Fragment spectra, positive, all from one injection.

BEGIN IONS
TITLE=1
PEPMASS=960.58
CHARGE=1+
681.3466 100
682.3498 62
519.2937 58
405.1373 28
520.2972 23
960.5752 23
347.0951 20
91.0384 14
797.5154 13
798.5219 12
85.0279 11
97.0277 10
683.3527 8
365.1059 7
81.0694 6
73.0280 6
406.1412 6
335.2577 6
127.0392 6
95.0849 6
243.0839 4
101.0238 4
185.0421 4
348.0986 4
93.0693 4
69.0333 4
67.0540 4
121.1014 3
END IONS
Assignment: Low-mass fragments fit 127.0392 C6H7O3+, 73.0280 C3H5O2+. RT = 508 s

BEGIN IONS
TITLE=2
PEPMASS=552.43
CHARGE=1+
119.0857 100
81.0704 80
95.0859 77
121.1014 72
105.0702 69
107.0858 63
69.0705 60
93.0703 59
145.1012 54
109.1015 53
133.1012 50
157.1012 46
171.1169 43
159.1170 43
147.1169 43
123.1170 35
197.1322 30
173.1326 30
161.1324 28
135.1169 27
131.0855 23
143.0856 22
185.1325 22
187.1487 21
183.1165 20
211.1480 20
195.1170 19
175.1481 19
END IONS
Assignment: Low-mass fragments fit 173.1326 C13H17+, 171.1169 C13H15+, 161.1324 C12H17+, 159.1170 C12H15+, 157.1012 C12H13+, 147.1169 C11H15+, 145.1012 C11H13+, 143.0856 C11H11+, 133.1012 C10H13+, 131.0855 C10H11+, 123.1170 C9H15+, 119.0857 C9H11+, 109.1015 C8H13+, 107.0858 C8H11+, 105.0702 C8H9+, 95.0859 C7H11+, 93.0703 C7H9+, 81.0704 C6H9+. RT = 513 s

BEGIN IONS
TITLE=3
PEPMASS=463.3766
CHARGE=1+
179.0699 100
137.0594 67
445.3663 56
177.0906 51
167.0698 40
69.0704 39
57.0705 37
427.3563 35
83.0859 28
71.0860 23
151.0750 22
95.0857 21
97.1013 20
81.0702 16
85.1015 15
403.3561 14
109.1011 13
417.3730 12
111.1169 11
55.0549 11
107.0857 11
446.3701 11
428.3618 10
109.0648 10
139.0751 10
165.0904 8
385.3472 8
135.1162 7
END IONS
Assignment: Low-mass fragments fit 111.1169 C8H15+, 109.1011 C8H13+, 109.0648 C7H9O+, 107.0857 C8H11+, 97.1013 C7H13+, 95.0857 C7H11+, 85.1015 C6H13+, 83.0859 C6H11+, 81.0702 C6H9+, 71.0860 C5H11+, 69.0704 C5H9+. RT = 517 s

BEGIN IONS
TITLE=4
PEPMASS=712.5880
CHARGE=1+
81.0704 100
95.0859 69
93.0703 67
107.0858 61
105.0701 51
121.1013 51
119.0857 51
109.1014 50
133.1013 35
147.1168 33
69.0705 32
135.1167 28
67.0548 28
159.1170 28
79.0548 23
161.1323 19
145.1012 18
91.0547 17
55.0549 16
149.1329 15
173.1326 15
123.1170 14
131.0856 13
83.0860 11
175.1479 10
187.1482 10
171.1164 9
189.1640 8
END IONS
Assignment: Low-mass fragments fit 173.1326 C13H17+, 161.1323 C12H17+, 159.1170 C12H15+, 149.1329 C11H17+, 147.1168 C11H15+, 145.1012 C11H13+, 133.1013 C10H13+, 131.0856 C10H11+, 123.1170 C9H15+, 119.0857 C9H11+, 109.1014 C8H13+, 107.0858 C8H11+, 105.0701 C8H9+, 95.0859 C7H11+, 93.0703 C7H9+, 91.0547 C7H7+, 83.0860 C6H11+, 81.0704 C6H9+, 79.0548 C6H7+. Possible markers: 91.0547 (benzyl or tropylium). RT = 518 s

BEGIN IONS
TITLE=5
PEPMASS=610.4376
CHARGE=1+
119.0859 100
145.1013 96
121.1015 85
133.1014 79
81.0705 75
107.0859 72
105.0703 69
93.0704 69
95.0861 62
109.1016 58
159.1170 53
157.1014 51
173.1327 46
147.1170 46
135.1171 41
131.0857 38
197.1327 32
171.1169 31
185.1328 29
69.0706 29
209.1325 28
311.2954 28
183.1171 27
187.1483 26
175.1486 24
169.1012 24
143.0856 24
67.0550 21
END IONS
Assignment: Low-mass fragments fit 173.1327 C13H17+, 171.1169 C13H15+, 169.1012 C13H13+, 159.1170 C12H15+, 157.1014 C12H13+, 147.1170 C11H15+, 145.1013 C11H13+, 143.0856 C11H11+, 133.1014 C10H13+, 131.0857 C10H11+, 119.0859 C9H11+, 109.1016 C8H13+, 107.0859 C8H11+, 105.0703 C8H9+, 95.0861 C7H11+, 93.0704 C7H9+. RT = 520 s

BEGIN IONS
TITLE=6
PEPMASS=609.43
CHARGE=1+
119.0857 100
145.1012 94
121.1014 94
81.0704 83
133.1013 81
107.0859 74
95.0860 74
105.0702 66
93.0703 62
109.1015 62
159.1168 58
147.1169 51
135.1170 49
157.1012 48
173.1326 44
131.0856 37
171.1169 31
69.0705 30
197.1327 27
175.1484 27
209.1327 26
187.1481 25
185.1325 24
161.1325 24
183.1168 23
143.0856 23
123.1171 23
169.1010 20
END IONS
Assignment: Low-mass fragments fit 173.1326 C13H17+, 171.1169 C13H15+, 169.1010 C13H13+, 161.1325 C12H17+, 159.1168 C12H15+, 157.1012 C12H13+, 147.1169 C11H15+, 145.1012 C11H13+, 143.0856 C11H11+, 133.1013 C10H13+, 131.0856 C10H11+, 123.1171 C9H15+, 119.0857 C9H11+, 109.1015 C8H13+, 107.0859 C8H11+, 105.0702 C8H9+, 95.0860 C7H11+, 93.0703 C7H9+. RT = 520 s

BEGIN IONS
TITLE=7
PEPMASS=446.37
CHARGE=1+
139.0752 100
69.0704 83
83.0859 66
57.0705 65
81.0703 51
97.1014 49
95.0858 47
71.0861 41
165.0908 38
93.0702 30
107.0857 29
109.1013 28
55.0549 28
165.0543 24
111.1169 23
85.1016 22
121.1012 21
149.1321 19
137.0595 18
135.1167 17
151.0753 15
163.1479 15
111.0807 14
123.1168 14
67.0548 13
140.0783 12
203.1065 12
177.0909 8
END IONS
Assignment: Best ion formula, uncertain: C29H49O3+. What was isolated is the M+1 isotope of that ion. RT = 522 s

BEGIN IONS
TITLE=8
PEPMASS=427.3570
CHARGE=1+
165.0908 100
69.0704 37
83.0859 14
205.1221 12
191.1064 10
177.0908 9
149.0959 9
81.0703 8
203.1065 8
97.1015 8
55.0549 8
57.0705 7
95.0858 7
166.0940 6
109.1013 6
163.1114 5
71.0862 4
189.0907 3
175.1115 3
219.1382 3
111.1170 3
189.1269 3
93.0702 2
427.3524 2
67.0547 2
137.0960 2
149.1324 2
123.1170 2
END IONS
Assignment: Low-mass fragments fit 163.1114 C11H15O+, 149.0959 C10H13O+, 109.1013 C8H13+, 97.1015 C7H13+, 95.0858 C7H11+, 83.0859 C6H11+, 81.0703 C6H9+, 69.0704 C5H9+. RT = 526 s

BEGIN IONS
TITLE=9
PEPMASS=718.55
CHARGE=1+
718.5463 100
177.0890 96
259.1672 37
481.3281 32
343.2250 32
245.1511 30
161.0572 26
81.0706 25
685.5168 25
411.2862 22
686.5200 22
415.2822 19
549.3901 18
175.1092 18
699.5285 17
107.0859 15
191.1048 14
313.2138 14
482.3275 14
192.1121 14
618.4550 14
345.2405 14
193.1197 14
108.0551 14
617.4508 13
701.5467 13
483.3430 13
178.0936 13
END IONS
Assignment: Low-mass fragments fit 107.0859 C8H11+. RT = 527 s

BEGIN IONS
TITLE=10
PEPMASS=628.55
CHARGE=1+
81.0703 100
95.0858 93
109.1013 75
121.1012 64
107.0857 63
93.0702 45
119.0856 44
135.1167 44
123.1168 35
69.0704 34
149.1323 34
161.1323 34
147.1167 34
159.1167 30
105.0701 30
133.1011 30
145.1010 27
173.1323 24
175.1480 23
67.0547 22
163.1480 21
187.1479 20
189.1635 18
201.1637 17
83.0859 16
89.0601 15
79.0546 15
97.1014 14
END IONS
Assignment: Low-mass fragments fit 173.1323 C13H17+, 163.1480 C12H19+, 161.1323 C12H17+, 159.1167 C12H15+, 149.1323 C11H17+, 147.1167 C11H15+, 145.1010 C11H13+, 133.1011 C10H13+, 123.1168 C9H15+, 119.0856 C9H11+, 109.1013 C8H13+, 107.0857 C8H11+, 105.0701 C8H9+, 97.1014 C7H13+, 95.0858 C7H11+, 93.0702 C7H9+, 89.0601 C4H9O2+, 83.0859 C6H11+, 81.0703 C6H9+, 79.0546 C6H7+, 69.0704 C5H9+, 67.0547 C5H7+. RT = 529 s

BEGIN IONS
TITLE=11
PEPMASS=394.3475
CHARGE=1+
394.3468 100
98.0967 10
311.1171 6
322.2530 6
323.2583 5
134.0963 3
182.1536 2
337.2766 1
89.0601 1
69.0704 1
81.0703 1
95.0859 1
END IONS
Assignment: Low-mass fragments fit 134.0963 C9H12N+, 98.0967 C6H12N+, 95.0859 C7H11+, 89.0601 C4H9O2+, 81.0703 C6H9+, 69.0704 C5H9+. RT = 532 s

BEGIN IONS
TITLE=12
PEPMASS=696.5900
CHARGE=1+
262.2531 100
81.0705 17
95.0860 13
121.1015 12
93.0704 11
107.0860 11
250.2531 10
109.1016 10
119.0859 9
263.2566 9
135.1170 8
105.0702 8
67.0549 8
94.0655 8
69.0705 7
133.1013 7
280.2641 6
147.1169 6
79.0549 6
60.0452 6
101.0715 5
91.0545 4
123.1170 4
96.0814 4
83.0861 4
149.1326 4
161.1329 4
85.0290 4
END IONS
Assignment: Low-mass fragments fit 147.1169 C11H15+, 133.1013 C10H13+, 119.0859 C9H11+, 109.1016 C8H13+, 107.0860 C8H11+, 105.0702 C8H9+, 101.0715 C4H9N2O+, 95.0860 C7H11+, 94.0655 C6H8N+, 93.0704 C7H9+. RT = 533 s

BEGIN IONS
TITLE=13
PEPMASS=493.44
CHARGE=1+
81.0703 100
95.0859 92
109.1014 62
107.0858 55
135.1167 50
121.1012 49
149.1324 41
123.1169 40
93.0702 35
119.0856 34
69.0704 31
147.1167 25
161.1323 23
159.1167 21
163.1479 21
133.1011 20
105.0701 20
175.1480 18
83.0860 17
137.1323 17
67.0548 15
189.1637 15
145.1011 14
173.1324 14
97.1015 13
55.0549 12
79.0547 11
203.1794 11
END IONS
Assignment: Low-mass fragments fit 173.1324 C13H17+, 163.1479 C12H19+, 161.1323 C12H17+, 159.1167 C12H15+, 149.1324 C11H17+, 147.1167 C11H15+, 145.1011 C11H13+, 137.1323 C10H17+, 133.1011 C10H13+, 123.1169 C9H15+, 119.0856 C9H11+, 109.1014 C8H13+, 107.0858 C8H11+, 105.0701 C8H9+, 97.1015 C7H13+, 95.0859 C7H11+, 93.0702 C7H9+, 83.0860 C6H11+, 81.0703 C6H9+, 79.0547 C6H7+. RT = 534 s

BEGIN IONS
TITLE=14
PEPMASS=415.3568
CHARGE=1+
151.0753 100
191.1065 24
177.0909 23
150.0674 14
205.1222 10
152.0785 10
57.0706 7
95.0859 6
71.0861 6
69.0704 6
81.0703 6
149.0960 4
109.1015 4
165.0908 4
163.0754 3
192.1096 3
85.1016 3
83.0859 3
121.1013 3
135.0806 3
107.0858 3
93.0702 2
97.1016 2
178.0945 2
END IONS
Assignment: Low-mass fragments fit 95.0859 C7H11+, 81.0703 C6H9+, 69.0704 C5H9+. RT = 536 s

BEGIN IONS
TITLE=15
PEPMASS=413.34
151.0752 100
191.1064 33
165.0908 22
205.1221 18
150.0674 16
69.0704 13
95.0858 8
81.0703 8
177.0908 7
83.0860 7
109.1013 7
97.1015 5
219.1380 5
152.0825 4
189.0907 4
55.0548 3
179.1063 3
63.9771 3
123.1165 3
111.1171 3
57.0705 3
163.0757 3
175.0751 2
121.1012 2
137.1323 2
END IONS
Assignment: Low-mass fragments fit 109.1013 C8H13+, 97.1015 C7H13+, 95.0858 C7H11+, 83.0860 C6H11+, 81.0703 C6H9+, 69.0704 C5H9+. RT = 536 s

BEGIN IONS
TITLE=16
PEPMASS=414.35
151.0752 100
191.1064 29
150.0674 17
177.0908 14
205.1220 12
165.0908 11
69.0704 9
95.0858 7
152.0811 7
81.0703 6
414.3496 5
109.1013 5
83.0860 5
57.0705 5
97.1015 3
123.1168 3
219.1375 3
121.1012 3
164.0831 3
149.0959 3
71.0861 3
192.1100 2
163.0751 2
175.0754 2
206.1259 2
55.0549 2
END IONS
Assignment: Low-mass fragments fit 95.0858 C7H11+, 81.0703 C6H9+. RT = 536 s

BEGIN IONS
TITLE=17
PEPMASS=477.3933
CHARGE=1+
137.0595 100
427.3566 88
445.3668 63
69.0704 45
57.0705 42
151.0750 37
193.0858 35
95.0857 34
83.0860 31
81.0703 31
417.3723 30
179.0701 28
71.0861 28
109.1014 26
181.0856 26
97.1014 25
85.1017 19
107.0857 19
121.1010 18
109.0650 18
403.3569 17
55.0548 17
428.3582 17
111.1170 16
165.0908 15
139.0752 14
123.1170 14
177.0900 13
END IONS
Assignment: Low-mass fragments fit 123.1170 C9H15+, 111.1170 C8H15+, 109.1014 C8H13+, 109.0650 C7H9O+, 107.0857 C8H11+, 97.1014 C7H13+, 95.0857 C7H11+, 85.1017 C6H13+, 83.0860 C6H11+, 81.0703 C6H9+, 71.0861 C5H11+, 69.0704 C5H9+. RT = 538 s

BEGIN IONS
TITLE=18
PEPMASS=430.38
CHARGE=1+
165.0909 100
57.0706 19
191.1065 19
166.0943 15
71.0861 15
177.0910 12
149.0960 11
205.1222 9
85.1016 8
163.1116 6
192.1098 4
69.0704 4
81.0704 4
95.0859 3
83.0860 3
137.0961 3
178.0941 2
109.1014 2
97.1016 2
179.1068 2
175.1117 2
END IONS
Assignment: Low-mass fragments fit 163.1116 C11H15O+, 149.0960 C10H13O+, 85.1016 C6H13+. RT = 539 s

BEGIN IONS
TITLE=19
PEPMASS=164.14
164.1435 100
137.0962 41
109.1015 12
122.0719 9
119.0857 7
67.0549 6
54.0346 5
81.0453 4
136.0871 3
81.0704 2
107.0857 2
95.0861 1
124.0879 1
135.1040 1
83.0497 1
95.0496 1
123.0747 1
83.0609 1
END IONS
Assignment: No annotation. RT = 540 s

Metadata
Species: Euphorbiaceae
Acquired on: Q-Exactive Plus
Preparation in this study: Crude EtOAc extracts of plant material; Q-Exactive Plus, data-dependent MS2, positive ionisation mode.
Material: plant crude extract
Method: Q-Exactive Plus, ddMS2, positive mode
Setting: New Caledonia
Extract: ethyl acetate
Dataset: New Caledonian Euphorbiaceae part1
Accession: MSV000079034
